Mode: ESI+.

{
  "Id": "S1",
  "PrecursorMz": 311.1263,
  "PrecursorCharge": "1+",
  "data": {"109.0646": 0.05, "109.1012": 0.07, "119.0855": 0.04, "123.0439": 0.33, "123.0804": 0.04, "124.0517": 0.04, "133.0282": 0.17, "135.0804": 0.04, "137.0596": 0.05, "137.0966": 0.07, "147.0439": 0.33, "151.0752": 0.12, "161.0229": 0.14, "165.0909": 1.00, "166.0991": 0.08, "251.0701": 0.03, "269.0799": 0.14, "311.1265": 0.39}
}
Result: Neutral losses: C3H6 to 269.0799. Tentative formulas, best first: C19H19O4+, score 0.72; C14H20ClN4O2+, score 0.13; C11H23N2O6S+, score 0.12. If C19H19O4+: assigned ions: 269.0799 C16H13O4+, 165.0909 C10H13O2+, 161.0229 C9H5O3+, 151.0752 C9H11O2+, 147.0439 C9H7O2+, 137.0966 C9H13O+, 137.0596 C8H9O2+, 135.0804 C9H11O+, 133.0282 C8H5O2+, 123.0439 C7H7O2+, 119.0855 C9H11+, 109.1012 C8H13+, 109.0646 C7H9O+. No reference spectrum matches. Observed at 196 s.

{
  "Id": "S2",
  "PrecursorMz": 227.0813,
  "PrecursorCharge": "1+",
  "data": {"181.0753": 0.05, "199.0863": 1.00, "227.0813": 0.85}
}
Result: Ion C13H11N2O2+, likely [M+H]+ of C13H10N2O2; structure open. Estimated probability 0.88. Observed at 117 s.
Peaks: 227.0813 = C13H11N2O2+ (precursor); 199.0863 = C12H11N2O+ (loss of CO); 181.0753 = C12H9N2+ (loss of CH2O2)

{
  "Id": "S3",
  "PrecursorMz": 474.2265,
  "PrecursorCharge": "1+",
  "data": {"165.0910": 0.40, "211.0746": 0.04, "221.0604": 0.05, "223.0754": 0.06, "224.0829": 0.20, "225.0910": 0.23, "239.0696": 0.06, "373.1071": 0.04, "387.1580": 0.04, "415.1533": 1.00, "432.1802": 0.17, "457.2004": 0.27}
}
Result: Tentative composition C29H32NO5+. Estimated probability 0.66. Observed at 250 s.
Peaks: 457.2004 = C29H29O5+ (loss of NH3); 432.1802 = C26H26NO5+ (loss of C3H6); 415.1533 = C26H23O5+ (loss of C3H9N); 239.0696 = C15H11O3+; 225.0910 = C15H13O2+; 224.0829 = C15H12O2+•; 223.0754 = C15H11O2+; 221.0604 = C15H9O2+; 165.0910 = C10H13O2+

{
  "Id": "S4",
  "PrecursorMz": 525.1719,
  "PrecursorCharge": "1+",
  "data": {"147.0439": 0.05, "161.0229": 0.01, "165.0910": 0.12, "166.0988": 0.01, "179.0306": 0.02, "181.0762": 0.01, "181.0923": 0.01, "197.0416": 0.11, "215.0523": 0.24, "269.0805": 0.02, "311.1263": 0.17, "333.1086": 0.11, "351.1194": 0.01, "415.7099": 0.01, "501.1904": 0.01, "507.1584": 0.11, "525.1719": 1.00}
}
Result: Ion C26H30NaO10+, likely [M+Na]+ of C26H30O10; structure open. Estimated probability 0.88. Observed at 198 s.
Peaks: 525.1719 = C26H30NaO10+ (precursor); 351.1194 = C19H20NaO5+ (loss of C7H10O5); 333.1086 = C19H18NaO4+ (loss of C7H12O6); 269.0805 = C16H13O4+; 215.0523 = C7H12NaO6+; 197.0416 = C7H10NaO5+; 179.0306 = C7H8NaO4+; 165.0910 = C10H13O2+; 161.0229 = C9H5O3+; 147.0439 = C9H7O2+

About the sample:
Organism or sample type: Homo sapiens
Mass spectrometer: Q Exactive
Method: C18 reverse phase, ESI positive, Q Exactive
Material: tooth powder
Clinical group: no disease reported
Extract: methanol-water (1:1)
Study: phase2 1000 teeth
Repository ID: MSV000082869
